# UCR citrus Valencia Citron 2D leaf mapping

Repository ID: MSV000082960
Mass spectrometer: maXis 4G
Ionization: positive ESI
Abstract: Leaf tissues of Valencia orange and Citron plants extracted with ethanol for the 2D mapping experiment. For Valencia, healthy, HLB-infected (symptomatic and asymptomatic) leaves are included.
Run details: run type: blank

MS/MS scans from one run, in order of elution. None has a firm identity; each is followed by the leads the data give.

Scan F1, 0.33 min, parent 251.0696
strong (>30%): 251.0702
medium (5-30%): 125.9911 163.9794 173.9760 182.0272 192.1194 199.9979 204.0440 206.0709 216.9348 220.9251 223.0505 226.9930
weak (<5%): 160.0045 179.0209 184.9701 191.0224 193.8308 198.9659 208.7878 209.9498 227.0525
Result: Tentative composition C14H12NaO3+. Another ion of the same compound would help confirm this.

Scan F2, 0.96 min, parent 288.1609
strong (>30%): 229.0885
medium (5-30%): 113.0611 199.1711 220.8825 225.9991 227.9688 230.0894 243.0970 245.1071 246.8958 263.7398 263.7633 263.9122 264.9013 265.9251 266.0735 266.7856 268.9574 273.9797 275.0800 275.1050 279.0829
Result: Precursor loses C3H9N to 229.0885.

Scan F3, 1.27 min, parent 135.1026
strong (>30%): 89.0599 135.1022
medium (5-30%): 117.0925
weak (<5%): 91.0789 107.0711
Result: Precursor loses H2O to 117.0925, C2H4 to 107.0711, C2H6O to 89.0599. Likely 2-(2-Ethoxyethoxy)ethanol, CCOCCOCCO (C6H14O3, [M+H]+). Likely class: Organooxygen compounds. A better scan would help confirm this.
Structure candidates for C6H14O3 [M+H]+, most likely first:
- 2-(2-Ethoxyethoxy)ethanol, CCOCCOCCO (0.75)
- other (0.25)

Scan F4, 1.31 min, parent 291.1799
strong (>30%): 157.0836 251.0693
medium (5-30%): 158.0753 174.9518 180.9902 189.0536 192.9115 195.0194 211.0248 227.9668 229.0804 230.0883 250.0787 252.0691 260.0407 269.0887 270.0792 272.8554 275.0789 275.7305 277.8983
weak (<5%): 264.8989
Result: Tentative composition C12H28NaO6+. Another ion of the same compound would help confirm this. Much of the strong signal is not assigned to this ion.

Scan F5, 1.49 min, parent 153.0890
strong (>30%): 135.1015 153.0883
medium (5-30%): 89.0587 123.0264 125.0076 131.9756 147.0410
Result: No confident match or formula.

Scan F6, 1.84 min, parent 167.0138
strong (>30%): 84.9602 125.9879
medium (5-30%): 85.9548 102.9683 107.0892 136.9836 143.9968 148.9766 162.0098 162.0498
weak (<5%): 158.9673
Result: Probably not a sample metabolite as such: manganese adduct ion, MnC6H10NO+.

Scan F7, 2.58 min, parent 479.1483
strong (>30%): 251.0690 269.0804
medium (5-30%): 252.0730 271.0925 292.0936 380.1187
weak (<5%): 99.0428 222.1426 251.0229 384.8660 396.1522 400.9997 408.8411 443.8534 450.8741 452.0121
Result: Composition C28H24NaO6+; not identified further. A better scan would help confirm this.

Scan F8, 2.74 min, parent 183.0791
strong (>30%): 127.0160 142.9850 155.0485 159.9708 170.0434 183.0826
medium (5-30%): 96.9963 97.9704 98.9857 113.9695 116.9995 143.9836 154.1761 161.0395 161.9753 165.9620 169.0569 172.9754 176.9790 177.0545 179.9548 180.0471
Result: Precursor loses C2H4 to 155.0485, C4H8 to 127.0160. Composition C6H16O4P+; not identified further. A better scan would help confirm this. Much of the strong signal is not assigned to this ion.

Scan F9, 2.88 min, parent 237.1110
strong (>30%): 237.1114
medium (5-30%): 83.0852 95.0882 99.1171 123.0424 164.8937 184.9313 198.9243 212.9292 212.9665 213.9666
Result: Not annotated.

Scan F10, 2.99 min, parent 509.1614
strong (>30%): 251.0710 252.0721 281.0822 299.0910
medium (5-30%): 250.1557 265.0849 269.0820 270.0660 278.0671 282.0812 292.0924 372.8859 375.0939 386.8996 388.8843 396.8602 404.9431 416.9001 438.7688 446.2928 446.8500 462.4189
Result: Ranked ion formulas (unconfirmed): C19H29N2O14+, score 0.11.

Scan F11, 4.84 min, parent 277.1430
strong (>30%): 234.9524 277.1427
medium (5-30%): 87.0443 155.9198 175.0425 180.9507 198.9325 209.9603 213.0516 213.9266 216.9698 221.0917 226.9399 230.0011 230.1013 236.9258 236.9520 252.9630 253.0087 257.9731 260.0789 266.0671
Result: Tentative composition C14H22NaO4+. Another ion of the same compound would help confirm this. Much of the strong signal is not assigned to this ion.

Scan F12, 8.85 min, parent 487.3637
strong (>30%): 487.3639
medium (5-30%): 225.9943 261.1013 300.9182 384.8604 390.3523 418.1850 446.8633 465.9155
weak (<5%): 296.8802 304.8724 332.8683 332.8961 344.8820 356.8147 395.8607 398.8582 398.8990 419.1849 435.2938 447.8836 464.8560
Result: Tentative composition C25H52NaO7+. Another ion of the same compound would help confirm this.

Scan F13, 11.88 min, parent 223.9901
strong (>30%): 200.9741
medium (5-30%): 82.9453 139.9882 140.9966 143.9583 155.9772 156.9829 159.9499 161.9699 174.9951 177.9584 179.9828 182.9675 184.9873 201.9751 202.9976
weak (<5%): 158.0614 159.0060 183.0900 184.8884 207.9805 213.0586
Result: Reads as inorganic or metal-containing ion.

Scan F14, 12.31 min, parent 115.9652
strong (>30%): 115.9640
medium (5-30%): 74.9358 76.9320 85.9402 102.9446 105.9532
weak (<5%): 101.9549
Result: Reads as inorganic or metal-containing ion. A better scan would help confirm this.

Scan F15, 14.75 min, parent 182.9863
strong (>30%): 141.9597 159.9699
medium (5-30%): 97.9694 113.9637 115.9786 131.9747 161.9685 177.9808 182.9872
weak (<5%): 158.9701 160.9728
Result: Reads as inorganic or metal-containing ion.

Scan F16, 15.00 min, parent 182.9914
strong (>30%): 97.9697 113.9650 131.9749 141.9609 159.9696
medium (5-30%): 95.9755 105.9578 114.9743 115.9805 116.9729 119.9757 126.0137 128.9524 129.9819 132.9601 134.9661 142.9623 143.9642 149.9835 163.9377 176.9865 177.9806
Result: Reads as inorganic or metal-containing ion.
